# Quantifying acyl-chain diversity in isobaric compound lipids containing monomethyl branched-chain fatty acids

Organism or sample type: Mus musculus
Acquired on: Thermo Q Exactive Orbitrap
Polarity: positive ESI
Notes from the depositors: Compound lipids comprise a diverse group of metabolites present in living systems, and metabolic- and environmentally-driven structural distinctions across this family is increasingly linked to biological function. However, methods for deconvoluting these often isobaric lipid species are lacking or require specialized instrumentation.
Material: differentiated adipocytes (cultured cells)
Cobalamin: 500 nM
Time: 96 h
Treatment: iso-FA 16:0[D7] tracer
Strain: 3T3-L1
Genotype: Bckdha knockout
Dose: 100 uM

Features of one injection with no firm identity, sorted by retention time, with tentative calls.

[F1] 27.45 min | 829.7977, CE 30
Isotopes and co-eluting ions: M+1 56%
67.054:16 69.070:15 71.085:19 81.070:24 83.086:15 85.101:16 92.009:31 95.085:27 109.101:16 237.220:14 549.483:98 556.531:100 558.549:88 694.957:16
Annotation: Small ions: 109.101 C8H13+, 95.085 C7H11+, 85.101 C6H13+, 83.086 C6H11+, 81.070 C6H9+, 71.085 C5H11+, 69.070 C5H9+, 67.054 C5H7+.

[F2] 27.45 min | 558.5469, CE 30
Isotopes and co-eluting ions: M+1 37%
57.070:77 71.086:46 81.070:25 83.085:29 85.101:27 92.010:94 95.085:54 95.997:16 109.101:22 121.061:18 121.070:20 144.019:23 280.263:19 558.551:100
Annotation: Small ions: 109.101 C8H13+, 95.085 C7H11+, 85.101 C6H13+, 83.085 C6H11+, 81.070 C6H9+, 71.086 C5H11+, 57.070 C4H9+. Formula candidates: C34H72NO4+ (77% of fragment height).

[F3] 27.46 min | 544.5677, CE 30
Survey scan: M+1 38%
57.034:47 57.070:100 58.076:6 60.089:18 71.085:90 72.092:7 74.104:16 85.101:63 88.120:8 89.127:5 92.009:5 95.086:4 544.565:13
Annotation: Small ions: 85.101 C6H13+, 71.085 C5H11+, 57.070 C4H9+, 57.034 C3H5O+.

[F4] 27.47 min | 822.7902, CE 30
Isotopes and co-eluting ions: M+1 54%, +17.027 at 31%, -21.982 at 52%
57.070:40[C4H9+] 69.070:21[C5H9+] 71.085:38[C5H11+] 81.070:23[C6H9+] 83.085:20[C6H11+] 85.101:28[C6H13+] 92.007:14 95.085:34[C7H11+] 97.101:21[C7H13+] 109.101:25[C8H13+] 121.101:22[C9H13+] 549.483:100 551.503:55[C35H67O4+] 822.791:75[C52H104NO5+ precursor]
Annotation: Tentative composition C52H104NO5+.

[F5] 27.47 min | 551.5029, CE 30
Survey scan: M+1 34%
57.070:100[C4H9+] 67.054:15[C5H7+] 69.070:14[C5H9+] 71.085:81[C5H11+] 81.070:46[C6H9+] 83.085:33[C6H11+] 85.101:50[C6H13+] 92.012:35 95.085:61[C7H11+] 109.101:31[C8H13+] 123.117:18[C9H15+] 233.179:12 239.235:13 551.503:75[C35H67O4+ precursor]
Annotation: Tentative composition C35H67O4+.

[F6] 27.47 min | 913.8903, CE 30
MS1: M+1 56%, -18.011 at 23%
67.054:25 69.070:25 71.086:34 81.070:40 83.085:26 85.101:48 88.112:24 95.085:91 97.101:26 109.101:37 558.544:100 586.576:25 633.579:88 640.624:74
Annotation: Small ions: 109.101 C8H13+, 97.101 C7H13+, 95.085 C7H11+, 88.112 C5H14N+, 85.101 C6H13+, 83.085 C6H11+, 81.070 C6H9+, 71.086 C5H11+, 69.070 C5H9+, 67.054 C5H7+.

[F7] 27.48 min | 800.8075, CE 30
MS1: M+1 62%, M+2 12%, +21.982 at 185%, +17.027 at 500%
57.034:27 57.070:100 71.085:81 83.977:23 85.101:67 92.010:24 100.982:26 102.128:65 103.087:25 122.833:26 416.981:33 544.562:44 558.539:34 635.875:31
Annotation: Small ions: 102.128 C6H16N+, 85.101 C6H13+, 71.085 C5H11+, 57.070 C4H9+, 57.034 C3H5O+.

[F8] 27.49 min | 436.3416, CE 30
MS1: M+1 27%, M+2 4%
57.070:10[C4H9+] 71.085:15[C5H11+] 92.008:5 149.023:100[C8H5O3+] 167.034:14[C8H7O4+]
Annotation: Likely formula C26H42O4 ([M+NH4]+, ion C26H46NO4+). Class: Benzene and substituted derivatives.
Candidates for C26H42O4 [M+NH4]+, with the chance of each: Dinonyl phthalate, CCCCCCCCCOC(=O)c1ccccc1C(=O)OCCCCCCCCC 0.11; Octyl decyl phthalate, CCCCCCCCCCOC(=O)c1ccccc1C(=O)OCCCCCCCC 0.05; 1-O-heptyl 2-O-undecyl benzene-1,2-dicarboxylate, CCCCCCCCCCCOC(=O)c1ccccc1C(=O)OCCCCCCC 0.04; bis(2-ethylheptyl) benzene-1,2-dicarboxylate, CCCCCC(CC)COC(=O)c1ccccc1C(=O)OCC(CC)CCCCC 0.03; not listed 0.77

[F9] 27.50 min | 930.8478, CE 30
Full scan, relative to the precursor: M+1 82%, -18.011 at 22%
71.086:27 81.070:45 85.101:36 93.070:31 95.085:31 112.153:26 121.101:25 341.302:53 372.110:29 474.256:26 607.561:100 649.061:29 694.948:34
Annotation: Composition C59H112NO6+; not identified further.

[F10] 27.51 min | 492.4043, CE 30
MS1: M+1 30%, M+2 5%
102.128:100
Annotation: Tentative composition C30H54NO4+.

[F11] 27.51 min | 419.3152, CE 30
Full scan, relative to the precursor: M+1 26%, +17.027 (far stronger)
57.070:54[C4H9+] 71.085:77[C5H11+] 85.101:54[C6H13+] 92.010:12 149.023:100[C8H5O3+] 359.201:9
Annotation: Likely formula C26H42O4 ([M+H]+, ion C26H43O4+). Class: Benzene and substituted derivatives.
Candidates for C26H42O4 [M+H]+, with the chance of each: Diisononyl phthalate, CC(C)CCCCCCOC(=O)c1ccccc1C(=O)OCCCCCCC(C)C 0.30; Bis(3,5,5-trimethylhexyl) phthalate, CC(CCOC(=O)c1ccccc1C(=O)OCCC(C)CC(C)(C)C)CC(C)(C)C 0.05; bis(2,4-dimethylheptyl) benzene-1,2-dicarboxylate, CCCC(C)CC(C)COC(=O)c1ccccc1C(=O)OCC(C)CC(C)CCC 0.03; not listed 0.62

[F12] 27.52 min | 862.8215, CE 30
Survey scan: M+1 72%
69.070:26[C5H9+] 71.085:100[C5H11+] 83.085:32[C6H11+] 85.101:77[C6H13+] 95.086:17[C7H11+] 97.101:27[C7H13+] 99.117:10[C7H15+] 109.101:12[C8H13+] 111.117:10[C8H15+] 135.117:9[C10H15+] 563.539:55[C37H71O3+] 575.508:9 591.570:11[C39H75O3+] 603.537:15
Annotation: Tentative composition C55H108NO5+.

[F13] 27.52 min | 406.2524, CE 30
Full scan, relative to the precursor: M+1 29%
91.054:1[C7H7+] 92.010:1 119.085:2[C9H11+] 128.971:1 196.112:2[C14H14N+] 253.810:1 301.893:1 391.223:1 406.251:100[C30H32N+ precursor]
Annotation: Tentatively diAMS, CC(C)(c1ccccc1)c1ccc(Nc2ccc(C(C)(C)c3ccccc3)cc2)cc1 (C30H31N, [M+H]+). Class: Benzene and substituted derivatives.
Candidates for C30H31N [M+H]+, with the chance of each: diAMS, CC(C)(c1ccccc1)c1ccc(Nc2ccc(C(C)(C)c3ccccc3)cc2)cc1 0.67; not listed 0.33

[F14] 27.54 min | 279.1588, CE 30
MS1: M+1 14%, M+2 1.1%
57.070:5[C4H9+] 71.085:6[C5H11+] 149.023:100[C8H5O3+ (C8H18O lost)]
Annotation: Tentatively MEHP, CCCCC(CC)COC(=O)c1ccccc1C(=O)O (C16H22O4, [M+H]+). Class: Benzene and substituted derivatives.
Candidates for C16H22O4 [M+H]+, with the chance of each: MEHP, CCCCC(CC)COC(=O)c1ccccc1C(=O)O 0.66; Octyl hydrogen phthalate, CCCCCCCCOC(=O)c1ccccc1C(=O)O 0.04; not listed 0.30

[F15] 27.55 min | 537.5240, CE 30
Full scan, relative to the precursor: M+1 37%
57.034:39[C3H5O+] 57.070:100[C4H9+] 71.085:83[C5H11+] 85.101:62[C6H13+] 92.008:5 95.086:5[C7H11+] 99.117:5[C7H15+] 282.279:10 537.520:9[C35H69O3+ precursor]
Annotation: Tentative composition C35H69O3+.

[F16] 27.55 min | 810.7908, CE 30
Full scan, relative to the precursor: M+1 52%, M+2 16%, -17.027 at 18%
57.034:44[C3H5O+] 57.070:89[C4H9+] 71.085:100[C5H11+] 81.070:12[C6H9+] 83.086:10[C6H11+] 85.101:79[C6H13+] 92.009:22 95.086:18[C7H11+] 99.117:12[C7H15+] 109.101:9[C8H13+] 123.117:11[C9H15+] 184.073:8 537.523:68[C35H69O3+] 551.501:20
Annotation: Likely formula C51H100O5 ([M+NH4]+, ion C51H104NO5+). Class: Glycerolipids.

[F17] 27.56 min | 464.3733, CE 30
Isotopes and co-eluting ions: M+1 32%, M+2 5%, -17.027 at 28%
74.096:100[C4H12N+]
Annotation: Tentative composition C28H50NO4+.

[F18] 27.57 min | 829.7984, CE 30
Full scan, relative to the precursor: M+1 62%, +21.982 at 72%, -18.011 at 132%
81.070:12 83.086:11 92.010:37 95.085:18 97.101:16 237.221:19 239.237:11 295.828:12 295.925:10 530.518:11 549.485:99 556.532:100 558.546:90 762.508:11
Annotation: Small ions: 97.101 C7H13+, 95.085 C7H11+, 83.086 C6H11+, 81.070 C6H9+.

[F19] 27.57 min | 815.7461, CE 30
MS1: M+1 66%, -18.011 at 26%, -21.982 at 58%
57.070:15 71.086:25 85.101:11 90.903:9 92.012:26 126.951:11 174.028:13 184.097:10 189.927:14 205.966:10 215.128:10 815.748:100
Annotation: Tentative composition C51H100NaO5+. This ion alone may not settle the call.

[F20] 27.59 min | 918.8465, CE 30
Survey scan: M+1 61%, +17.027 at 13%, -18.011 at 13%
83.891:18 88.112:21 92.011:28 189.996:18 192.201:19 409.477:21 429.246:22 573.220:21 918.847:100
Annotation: Tentative composition C58H112NO6+.

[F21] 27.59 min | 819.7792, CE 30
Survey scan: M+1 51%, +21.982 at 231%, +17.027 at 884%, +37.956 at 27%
57.034:41[C3H5O+] 57.070:98[C4H9+] 67.054:14[C5H7+] 69.070:17[C5H9+] 71.085:100[C5H11+] 81.070:21[C6H9+] 83.085:26[C6H11+] 85.101:79[C6H13+] 92.008:21 95.085:18[C7H11+] 97.101:28[C7H13+] 547.470:26 548.473:57 563.536:23[C37H71O3+]
Annotation: Likely formula C53H102O5 ([M+H]+, ion C53H103O5+).

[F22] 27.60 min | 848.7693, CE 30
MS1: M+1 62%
67.054:46[C5H7+] 69.070:68[C5H9+] 81.070:60[C6H9+] 83.085:36[C6H11+] 92.007:72 92.014:49 95.085:96[C7H11+] 109.101:43[C8H13+] 111.117:38[C8H15+] 121.101:57[C9H13+] 275.073:34 549.483:100 575.497:71 577.518:83[C37H69O4+]
Annotation: Composition C53H102NO6+; not identified further. Class: Glycerolipids.

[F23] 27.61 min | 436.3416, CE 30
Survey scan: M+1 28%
57.070:10[C4H9+] 71.085:17[C5H11+] 149.023:100[C8H5O3+] 167.033:15[C8H7O4+]
Annotation: Likely formula C26H42O4 ([M+NH4]+, ion C26H46NO4+). Class: Benzene and substituted derivatives.
Candidates for C26H42O4 [M+NH4]+, with the chance of each: Dinonyl phthalate, CCCCCCCCCOC(=O)c1ccccc1C(=O)OCCCCCCCCC 0.11; Octyl decyl phthalate, CCCCCCCCCCOC(=O)c1ccccc1C(=O)OCCCCCCCC 0.05; 1-O-heptyl 2-O-undecyl benzene-1,2-dicarboxylate, CCCCCCCCCCCOC(=O)c1ccccc1C(=O)OCCCCCCC 0.04; bis(2-ethylheptyl) benzene-1,2-dicarboxylate, CCCCCC(CC)COC(=O)c1ccccc1C(=O)OCC(CC)CCCCC 0.03; not listed 0.77

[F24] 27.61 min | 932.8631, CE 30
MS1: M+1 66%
67.054:35[C5H7+] 69.070:45[C5H9+] 71.085:46[C5H11+] 81.070:77[C6H9+] 83.085:66[C6H11+] 95.085:90[C7H11+] 97.101:57[C7H13+] 109.101:62[C8H13+] 121.101:26[C9H13+] 549.484:48[C35H65O4+] 577.518:97[C37H69O4+] 605.548:28[C39H73O4+] 633.576:100 659.594:94[C43H79O4+]
Annotation: Composition C59H114NO6+; not identified further. Class: Glycerolipids.

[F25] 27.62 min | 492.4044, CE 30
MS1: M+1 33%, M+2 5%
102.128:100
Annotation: Tentative composition C30H54NO4+.

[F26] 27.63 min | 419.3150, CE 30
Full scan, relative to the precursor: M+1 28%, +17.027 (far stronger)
57.070:58[C4H9+] 71.085:100[C5H11+] 75.069:8 85.101:54[C6H13+] 92.011:9 117.043:8 149.023:82[C8H5O3+] 164.133:8 256.812:10 256.865:11
Annotation: Likely formula C26H42O4 ([M+H]+, ion C26H43O4+). Class: Benzene and substituted derivatives.
Candidates for C26H42O4 [M+H]+, with the chance of each: Diisononyl phthalate, CC(C)CCCCCCOC(=O)c1ccccc1C(=O)OCCCCCCC(C)C 0.30; Bis(3,5,5-trimethylhexyl) phthalate, CC(CCOC(=O)c1ccccc1C(=O)OCCC(C)CC(C)(C)C)CC(C)(C)C 0.05; bis(2,4-dimethylheptyl) benzene-1,2-dicarboxylate, CCCC(C)CC(C)COC(=O)c1ccccc1C(=O)OCC(C)CC(C)CCC 0.03; not listed 0.62

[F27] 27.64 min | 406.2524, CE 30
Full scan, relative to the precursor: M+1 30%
92.011:2 119.085:2[C9H11+] 191.181:1 196.112:2[C14H14N+] 391.227:1 406.251:100[C30H32N+ precursor]
Annotation: Tentatively diAMS, CC(C)(c1ccccc1)c1ccc(Nc2ccc(C(C)(C)c3ccccc3)cc2)cc1 (C30H31N, [M+H]+). Class: Benzene and substituted derivatives.
Candidates for C30H31N [M+H]+, with the chance of each: diAMS, CC(C)(c1ccccc1)c1ccc(Nc2ccc(C(C)(C)c3ccccc3)cc2)cc1 0.67; not listed 0.33

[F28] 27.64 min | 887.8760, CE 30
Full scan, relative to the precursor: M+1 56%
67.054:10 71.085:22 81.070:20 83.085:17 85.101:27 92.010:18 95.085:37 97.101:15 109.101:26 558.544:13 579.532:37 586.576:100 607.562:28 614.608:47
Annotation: Small ions: 109.101 C8H13+, 97.101 C7H13+, 95.085 C7H11+, 85.101 C6H13+, 83.085 C6H11+, 81.070 C6H9+, 71.085 C5H11+, 67.054 C5H7+.

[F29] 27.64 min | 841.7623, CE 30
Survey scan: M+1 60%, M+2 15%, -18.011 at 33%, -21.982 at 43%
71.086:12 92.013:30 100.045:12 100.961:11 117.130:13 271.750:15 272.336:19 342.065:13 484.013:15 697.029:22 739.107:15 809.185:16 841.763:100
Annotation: Composition C53H102NaO5+; not identified further. This ion alone may not settle the call. Much of the strong signal is not assigned to this ion.
